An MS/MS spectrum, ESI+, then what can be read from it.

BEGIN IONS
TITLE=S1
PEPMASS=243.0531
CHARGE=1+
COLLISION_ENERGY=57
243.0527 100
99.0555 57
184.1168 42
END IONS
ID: Likely Tryptophan, NC(Cc1c[nH]c2ccccc12)C(=O)O (C11H12N2O2, [M+K]+). Likely class: Indoles and derivatives. This ion alone may not settle the call. RT = 2.3 min.
Annotated peaks: 99.0555: C4H7N2O+ loss of C7H5KO; 243.0527: C11H12KN2O2+ (precursor)

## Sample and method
Instrument: Thermo Q Exactive HF hybrid Orbitrap
This injection: material: bacterial growth medium; run type: medium control; treatment: Sumatriptansuccinate; medium: Brain Heart Infusion; dose: 20 µM; chromatography: HILIC; ACQUITY UPLC BEH Amide (150 x 2.1mm,1.7um)
Data set: Bioaccumulation and degradation of drugs in stool-derived communities
